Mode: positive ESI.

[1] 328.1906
# DOMINANT, > 30 %
131.0492 [C9H7O+]	161.0589 [C10H9O2+]	282.2799
# INTERMEDIATE, 10–30 %
103.0538 [C8H7+]	268.2627	283.2841
# MINOR, ≤ 10 %
132.0519	152.1082	167.1326	254.2833
Call: Best ion formula, uncertain: C20H26NO3+. The call may need more than this one scan. RT 6.9 min.

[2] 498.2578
# DOMINANT, > 30 %
359.2587
# INTERMEDIATE, 10–30 %
119.0851 [C9H11+]	129.0554 [C6H9O3+]	131.0849 [C10H11+]	133.1017 [C10H13+]	185.1300	201.1612	360.2626
# MINOR, ≤ 10 %
91.0540 [C7H7+]	335.2549 [C19H36NaO3+]
Call: Likely formula C23H42NO7P ([M+Na]+, ion C23H42NNaO7P+). Class: Glycerophospholipids. A better scan would help confirm this. RT 6.5 min.

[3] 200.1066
# DOMINANT, > 30 %
109.0519 [C6H7NO+•]	200.1067 [C13H14NO+ precursor]
# INTERMEDIATE, 10–30 %
106.0647 [C7H8N+ loss of C6H6O]	107.0732 [C7H9N+•]	108.0445 [C6H6NO+ loss of C7H8]
# MINOR, ≤ 10 %
80.0503	110.0534	167.0731	184.0769	185.0833
Call: Tentatively 3-(4-methylanilino)phenol, Cc1ccc(Nc2cccc(O)c2)cc1 or a related isomer (C13H13NO, [M+H]+). Class: Benzene and substituted derivatives. RT 5.7 min.

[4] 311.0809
# DOMINANT, > 30 %
108.0442 [C6H6NO+]	156.0109 [C6H6NO2S+]	156.0764 [C6H10N3O2+]
# INTERMEDIATE, 10–30 %
92.0496 [C6H6N+]	245.1032 [C12H13N4O2+ loss of H2O2S]	311.0810 [C12H15N4O4S+ precursor]
# MINOR, ≤ 10 %
154.0605 [C6H8N3O2+]	155.0682	173.0580	218.0229 [C6H8N3O4S+ loss of C6H7N]
Call: Likely Sulfadimethoxine, COc1cc(NS(=O)(=O)c2ccc(N)cc2)nc(OC)n1 (C12H14N4O4S, [M+H]+). Class: Benzene and substituted derivatives. RT 4.5 min.
Candidates for C12H14N4O4S [M+H]+, with the chance of each: Sulfadimethoxine, COc1cc(NS(=O)(=O)c2ccc(N)cc2)nc(OC)n1: 0.79; sulphamoprine, COc1cc(OC)nc(NS(=O)(=O)c2ccc(N)cc2)n1: 0.09; Sulfadoxine, COc1ncnc(NS(=O)(=O)c2ccc(N)cc2)c1OC: 0.05; something else: 0.07

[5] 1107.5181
# DOMINANT, > 30 %
1107.5210 [C50H84NaO25+ precursor]
# INTERMEDIATE, 10–30 %
363.0922 [C14H19O11+]
# MINOR, ≤ 10 %
135.0016	218.9191	365.1063 [C14H21O11+]	765.3992 [C38H62NaO14+]	767.4213 [C40H63O14+]	768.4250
Call: Tentatively Capsianoside ii, C=CC(C)(CCC=C(C)CCC=C(C)CCC=C(C)COC1OC(C)C(O)C(OC2OC(COC3OC(C)C(O)C(O)C3O)C(O)C(O)C2O)C1O)OC1OC(CO)C(O)C(O)C1OC1OC(CO)C(O)C(O)C1O or a related isomer (C50H84O25, [M+Na]+). RT 5.0 min.
Candidates for C50H84O25 [M+Na]+, with the chance of each: Capsianoside ii, C=CC(C)(CCC=C(C)CCC=C(C)CCC=C(C)COC1OC(C)C(O)C(OC2OC(COC3OC(C)C(O)C(O)C3O)C(O)C(O)C2O)C1O)OC1OC(CO)C(O)C(O)C1OC1OC(CO)C(O)C(O)C1O: 0.62; C=CC(C)(CCC=C(C)CCC=C(C)CCC=C(C)COC1OC(COC2OC(C)C(O)C(O)C2O)C(OC2OC(C)C(O)C(O)C2O)C(O)C1O)OC1OC(CO)C(O)C(O)C1OC1OC(CO)C(O)C(O)C1O: 0.12; C=CC(C)(CCC=C(C)CCC=C(C)CCC=C(C)COC1OC(COC2OC(C)C(O)C(O)C2O)C(OC2OC(C)C(O)C(O)C2O)C(O)C1O)OC1OC(CO)C(OC2OC(CO)C(O)C(O)C2O)C(O)C1O: 0.09; C=CC(C)(CCC=C(CC)CCC=C(C)CCC=C(C)OC1OC(COC2OC(C)C(O)C(O)C2O)C(OC2OC(C)C(O)C(O)C2O)C(O)C1O)OC1OC(CO)C(OC2OC(CO)C(O)C(O)C2O)C(O)C1O: 0.04; something else: 0.13

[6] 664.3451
# DOMINANT, > 30 %
361.2738 [C23H37O3+]
# INTERMEDIATE, 10–30 %
220.0368 [C7H11NO5P+]	362.2770
# MINOR, ≤ 10 %
119.0852 [C9H11+]	188.0914 [C8H14NO4+]	203.1787 [C15H23+]	268.0569 [C8H15NO7P+]	269.2254 [C20H29+]	286.0679 [C8H17NO8P+]	326.0599
Call: Likely formula C31H54NO12P ([M+H]+, ion C31H55NO12P+). RT 6.6 min.
Candidates for C31H54NO12P [M+H]+, with the chance of each: CCCCCC=CCC=CCC=CCC=CCCCC(=O)OC(CO)COP(=O)(O)OCCNCC1(O)OCC(O)C(O)C1O (in silico): 0.15; CCCCCC=CCC=CCC=CCC=CCCCC(=O)OCC(O)COP(=O)(O)OCCNCC1(O)OCC(O)C(O)C1O (in silico): 0.06; something else: 0.79

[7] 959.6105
# DOMINANT, > 30 %
339.2896 [C21H39O3+]
# INTERMEDIATE, 10–30 %
340.2931	480.3091
# MINOR, ≤ 10 %
341.2960	481.3111
Call: Best ion formula, uncertain: C46H93N2O14P2+. Class: Glycerophospholipids. RT 7.1 min.

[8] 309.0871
# DOMINANT, > 30 %
263.0813 [C16H11N2O2+ loss of CH2O2]
# INTERMEDIATE, 10–30 %
206.0836 [C14H10N2+•]	264.0844
# MINOR, ≤ 10 %
180.0806 [C13H10N+]	205.0753 [C14H9N2+]	207.0896	234.0786	235.0860 [C15H11N2O+ loss of C2H2O3]	281.0927 [C16H13N2O3+ loss of CO]	309.0858 [C17H13N2O4+ precursor]
Call: Likely Flazin, O=C(O)c1cc2c([nH]c3ccccc32)c(-c2ccc(CO)o2)n1 (C17H12N2O4, [M+H]+). Class: Harmala alkaloids. RT 4.7 min.
Candidates for C17H12N2O4 [M+H]+, with the chance of each: Flazin, O=C(O)c1cc2c([nH]c3ccccc32)c(-c2ccc(CO)o2)n1: 0.81; something else: 0.19

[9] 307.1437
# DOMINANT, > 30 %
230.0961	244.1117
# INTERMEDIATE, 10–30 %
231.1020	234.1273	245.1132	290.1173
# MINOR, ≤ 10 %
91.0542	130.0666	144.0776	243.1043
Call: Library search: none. Formula candidates: C19H19N2O2+, score 0.82; C11H23N4O4S+, score 0.18. If right, neutral C19H18N2O2, [M+H]+. Assuming C19H19N2O2+: assigned ions: 290.1173 C19H16NO2+, 244.1117 C18H14N+, 234.1273 C17H16N+, 230.0961 C17H12N+, 91.0542 C7H7+. Mass differences fit NH3 to 290.1173. RT 4.3 min.

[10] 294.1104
# DOMINANT, > 30 %
137.0594 [C8H9O2+]
# INTERMEDIATE, 10–30 %
103.0527	131.0492 [C9H7O+]	163.0762	294.1103 [C16H17NNaO3+ precursor]
# MINOR, ≤ 10 %
84.9594	158.9270
Call: Likely Piperyline, O=C(C=CC=Cc1ccc2c(c1)OCO2)N1CCCC1 (C16H17NO3, [M+Na]+). Class: Benzodioxoles. This ion alone may not settle the call. RT 5.7 min.

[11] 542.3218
# DOMINANT, > 30 %
104.1068 [C5H14NO+]	184.0731	483.2485 [C23H41NaO7P+ loss of C3H9N]
# INTERMEDIATE, 10–30 %
146.9816 [C2H5NaO4P+]	337.2739 [C21H37O3+]	484.2517	542.3214 [C26H50NNaO7P+ precursor]
# MINOR, ≤ 10 %
86.0964 [C5H12N+]	185.0762	485.2553
Call: Probably LPC 18:2, C26H50NO7P, as [M+Na]+. RT 6.9 min.

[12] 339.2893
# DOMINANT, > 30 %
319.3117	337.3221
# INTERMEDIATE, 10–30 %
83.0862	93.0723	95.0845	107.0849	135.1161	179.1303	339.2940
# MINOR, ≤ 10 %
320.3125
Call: Best ion formula, uncertain: C21H39O3+. This ion alone may not settle the call. Some main peaks are unassigned, so the spectrum may be mixed. RT 7.1 min.

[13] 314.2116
# DOMINANT, > 30 %
177.1509 [C12H19N+•]	314.2123 [C20H28NO2+ precursor]
# INTERMEDIATE, 10–30 %
134.0966 [C9H12N+]	137.0593 [C8H9O2+]	178.1561
# MINOR, ≤ 10 %
121.0891	122.0937	135.1039
Call: Best ion formula, uncertain: C20H28NO2+. RT 4.9 min.

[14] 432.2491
# DOMINANT, > 30 %
110.0714 [C5H8N3+]	137.0595 [C8H9O2+]	156.0764 [C6H10N3O2+]	386.2453	432.2506 [C23H34N3O5+ precursor]
# INTERMEDIATE, 10–30 %
387.2444
# MINOR, ≤ 10 %
111.0738	112.0861 [C5H10N3+]	138.0640	388.2552
Call: Likely formula C23H33N3O5 ([M+H]+, ion C23H34N3O5+). RT 4.2 min.
Candidates for C23H33N3O5 [M+H]+, with the chance of each: COc1cc(CCCCCCCCCC(=O)NC(Cc2cnc[nH]2)C(=O)O)ccc1O (in silico): 0.06; O=C(CCCCCCCCCCc1ccc(O)c(O)c1)NC(Cc1cnc[nH]1)C(=O)O (in silico): 0.03; CCCCCC(CC(=O)CCc1ccc(O)c(OC)c1)n1cnc(CC(N)C(=O)O)c1 (in silico): 0.03; something else: 0.88

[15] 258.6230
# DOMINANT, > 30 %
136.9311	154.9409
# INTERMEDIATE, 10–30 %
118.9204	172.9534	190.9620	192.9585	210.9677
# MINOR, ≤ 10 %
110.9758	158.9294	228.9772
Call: Likely inorganic or metal-containing ion. RT 6.7 min.

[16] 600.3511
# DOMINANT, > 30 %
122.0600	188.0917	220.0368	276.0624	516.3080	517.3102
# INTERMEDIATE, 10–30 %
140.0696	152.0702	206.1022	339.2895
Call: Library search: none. No formula scored well. Small ions: 152.0702 C8H10NO2+, 122.0600 C7H8NO+. RT 7.0 min.

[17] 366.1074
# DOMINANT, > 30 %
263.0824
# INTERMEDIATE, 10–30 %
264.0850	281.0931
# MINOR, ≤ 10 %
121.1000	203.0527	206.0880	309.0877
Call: Likely formula C19H15N3O5 ([M+H]+, ion C19H16N3O5+). RT 4.9 min.

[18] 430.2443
# DOMINANT, > 30 %
159.0645 [C7H11O4+]	216.1225 [C10H18NO4+]
# INTERMEDIATE, 10–30 %
115.0387 [C5H7O3+]	123.1171 [C9H15+]	217.1267
# MINOR, ≤ 10 %
84.0801 [C5H10N+ tetrahydropyridinium (piperidine type)]	99.0451	102.0894	176.0925 [C7H14NO4+]	430.2445 [C21H36NO8+ precursor]
Call: Likely COC(=O)CCC(=O)OCCN1C(C)(C)CC(OC(=O)CCC(=O)OC)CC1(C)C (C21H35NO8, [M+H]+). Class: Carboxylic acids and derivatives. RT 4.0 min.
Candidates for C21H35NO8 [M+H]+, with the chance of each: COC(=O)CCC(=O)OCCN1C(C)(C)CC(OC(=O)CCC(=O)OC)CC1(C)C: 0.78; something else: 0.22

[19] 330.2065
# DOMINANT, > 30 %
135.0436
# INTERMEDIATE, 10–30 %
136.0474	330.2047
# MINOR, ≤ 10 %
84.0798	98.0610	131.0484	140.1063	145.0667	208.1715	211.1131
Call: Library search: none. Formula candidates: C20H28NO3+, score 0.81. If right, neutral C20H27NO3, [M+H]+. Assuming C20H28NO3+: fragments: 140.1063 C8H14NO+, 135.0436 C8H7O2+, 131.0484 C9H7O+. RT 7.0 min.

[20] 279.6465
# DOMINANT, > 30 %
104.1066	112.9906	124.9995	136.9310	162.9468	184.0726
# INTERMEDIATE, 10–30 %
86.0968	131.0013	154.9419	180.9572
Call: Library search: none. No formula scored well. RT 6.9 min.

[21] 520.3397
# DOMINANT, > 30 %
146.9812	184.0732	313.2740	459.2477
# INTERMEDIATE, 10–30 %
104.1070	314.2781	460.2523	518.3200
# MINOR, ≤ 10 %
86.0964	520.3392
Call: Composition C26H51NO7P+; not identified further. RT 6.9 min.

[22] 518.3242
# DOMINANT, > 30 %
184.0735 [C5H15NO4P+]
# INTERMEDIATE, 10–30 %
104.1065 [C5H14NO+]	185.0745	518.3243 [C26H49NO7P+ precursor]
# MINOR, ≤ 10 %
86.0980	124.9996 [C2H6O4P+]	146.9805	244.0969 [C14H14NO3+]	311.2590	500.3121 [C26H47NO6P+ loss of H2O]
Call: Likely formula C26H48NO7P ([M+H]+, ion C26H49NO7P+). Class: Glycerophospholipids. RT 6.6 min.

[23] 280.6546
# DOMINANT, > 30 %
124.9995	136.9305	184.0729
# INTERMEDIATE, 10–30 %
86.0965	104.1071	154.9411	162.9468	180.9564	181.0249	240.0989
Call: Likely inorganic or metal-containing ion. A better scan would help confirm this. RT 7.1 min.

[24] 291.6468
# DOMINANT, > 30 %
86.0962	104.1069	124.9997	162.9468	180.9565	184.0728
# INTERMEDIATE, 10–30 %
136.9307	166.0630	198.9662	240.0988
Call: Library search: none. No formula scored well. Small ions: 86.0962 C5H12N+. RT 6.8 min.

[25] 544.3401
# DOMINANT, > 30 %
184.0733 [C5H15NO4P+]
# INTERMEDIATE, 10–30 %
104.1070 [C5H14NO+]	483.2487	544.3398 [C28H51NO7P+ precursor]
# MINOR, ≤ 10 %
86.0968 [C5H12N+]	124.9997 [C2H6O4P+]	146.9816	185.0765	484.2520	526.3292
Call: Probably LPC 20:4, C28H50NO7P, as [M+H]+. RT 6.9 min.

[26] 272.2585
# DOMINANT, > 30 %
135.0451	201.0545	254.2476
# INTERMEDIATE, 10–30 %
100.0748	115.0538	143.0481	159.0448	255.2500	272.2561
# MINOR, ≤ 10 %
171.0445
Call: Composition C16H34NO2+; not identified further. A better scan would help confirm this. RT 6.0 min.

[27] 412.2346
# DOMINANT, > 30 %
136.0614 [C5H6N5+]	137.0476 [C7H7NO2+•]	137.0600 [C8H9O2+]
# INTERMEDIATE, 10–30 %
131.0511	138.0643	168.1789	412.2333 [C22H30N5O3+ precursor]
# MINOR, ≤ 10 %
163.0731	169.1820	215.1829
Call: [M+H]+ of C22H29N5O3; best candidate, uncertain: CCCCCC(CC(=O)CCc1ccc(O)c(OC)c1)n1cnc2c(N)ncnc21. Class: Imidazopyrimidines. RT 5.1 min.
Candidates for C22H29N5O3 [M+H]+, with the chance of each: CCCCCC(CC(=O)CCc1ccc(O)c(OC)c1)n1cnc2c(N)ncnc21: 0.62; something else: 0.38

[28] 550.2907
# DOMINANT, > 30 %
120.9660	164.0090 [C2H8NNaO4P+]	387.2902 [C25H39O3+]	409.2732 [C23H40NO3P+•]	507.2472 [C25H41NaO7P+ loss of C2H5N]
# INTERMEDIATE, 10–30 %
195.0031 [C3H9NaO6P+]	388.2919	410.2739	508.2527	550.2953 [C27H46NNaO7P+ precursor]
Call: Probably LPE 22:5, C27H46NO7P, as [M+Na]+. This ion alone may not settle the call. RT 6.9 min.

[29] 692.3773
# DOMINANT, > 30 %
389.3047 [C25H41O3+]
# INTERMEDIATE, 10–30 %
220.0362 [C7H11NO5P+]	390.3077
# MINOR, ≤ 10 %
152.0701	188.0915 [C8H14NO4+]	268.0567 [C8H15NO7P+]	286.0681 [C8H17NO8P+]	304.0789	391.3125	608.3342
Call: Likely formula C33H58NO12P ([M+H]+, ion C33H59NO12P+). RT 7.0 min.
Candidates for C33H58NO12P [M+H]+, with the chance of each: CCCCCC=CCC=CCC=CCC=CCCCCCC(=O)OC(CO)COP(=O)(O)OCCNCC1(O)OCC(O)C(O)C1O (in silico): 0.11; CCCCCC=CCC=CCC=CCC=CCCCCCC(=O)OCC(O)COP(=O)(O)OCCNCC1(O)OCC(O)C(O)C1O (in silico): 0.03; something else: 0.86

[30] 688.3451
# DOMINANT, > 30 %
385.2737 [C25H37O3+]	386.2779
# INTERMEDIATE, 10–30 %
220.0359 [C7H11NO5P+]	290.0385	326.0596
# MINOR, ≤ 10 %
188.0923 [C8H14NO4+]	206.0186	361.2724 [C23H37O3+]	481.2333 [C25H38O7P+]	686.3273
Call: Best ion formula, uncertain: C33H55NO12P+. A better scan would help confirm this. RT 6.7 min.
Candidates for C33H54NO12P [M+H]+, with the chance of each: CCC=CCC=CCC=CCC=CCC=CCC=CCCC(=O)OC(CO)COP(=O)(O)OCCNCC1(O)OCC(O)C(O)C1O: 0.24; CCC=CCC=CCC=CCC=CCC=CCC=CCCC(=O)OCC(O)COP(=O)(O)OCCNCC1(O)OCC(O)C(O)C1O: 0.21; something else: 0.55

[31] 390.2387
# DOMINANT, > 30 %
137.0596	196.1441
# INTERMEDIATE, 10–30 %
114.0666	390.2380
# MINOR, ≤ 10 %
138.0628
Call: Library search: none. Formula candidates: C21H32N3O4+, score 0.73. If right, neutral C21H31N3O4, [M+H]+. Assuming C21H32N3O4+: main product ions: 196.1441 C10H18N3O+, 137.0596 C8H9O2+, 114.0666 C4H8N3O+. RT 4.8 min.

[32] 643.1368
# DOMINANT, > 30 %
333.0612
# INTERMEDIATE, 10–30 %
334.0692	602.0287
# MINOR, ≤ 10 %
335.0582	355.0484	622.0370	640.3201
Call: Best ion formula, uncertain: C24H28N8NaO8S2+. RT 4.5 min.

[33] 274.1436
# DOMINANT, > 30 %
135.0434 [C8H7O2+ methylenedioxybenzyl or methoxybenzoyl]
# INTERMEDIATE, 10–30 %
124.0747 [C7H10NO+]	274.1432 [C16H20NO3+ precursor]
# MINOR, ≤ 10 %
131.0479	136.0462	139.0990
Call: Likely Piperamide-C5:1, O=C(C=CCCc1ccc2c(c1)OCO2)N1CCCC1 (C16H19NO3, [M+H]+). Class: Benzodioxoles. RT 5.6 min.
Candidates for C16H19NO3 [M+H]+, with the chance of each: Piperamide-C5:1, O=C(C=CCCc1ccc2c(c1)OCO2)N1CCCC1: 0.71; something else: 0.29

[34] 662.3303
# DOMINANT, > 30 %
258.1093 [C8H21NO6P+]	359.2588 [C23H35O3+]	480.3452
# INTERMEDIATE, 10–30 %
104.1075 [C5H14NO+]	188.0914 [C8H14NO4+]	201.1628 [C15H21+]	220.0384	360.2595	481.3485	622.0300
Call: Likely formula C31H52NO12P ([M+H]+, ion C31H53NO12P+). A better scan would help confirm this. RT 6.3 min.
Candidates for C31H52NO12P [M+H]+, with the chance of each: CCC=CCC=CCC=CCC=CCC=CCCCC(=O)OC(CO)COP(=O)(O)OCCNCC1(O)OCC(O)C(O)C1O (in silico): 0.14; CCC=CCC=CCC=CCC=CCC=CCCCC(=O)OCC(O)COP(=O)(O)OCCNCC1(O)OCC(O)C(O)C1O (in silico): 0.04; something else: 0.82

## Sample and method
Source given for the study: food metagenome
MS platform: maXis
Preparation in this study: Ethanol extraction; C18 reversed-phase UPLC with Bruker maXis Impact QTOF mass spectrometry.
Method: C18 RP-UPLC, Bruker maXis Impact QTOF
Material: food
Extract: ethanol
Title: ONR - Human Diet - QTOF
Repository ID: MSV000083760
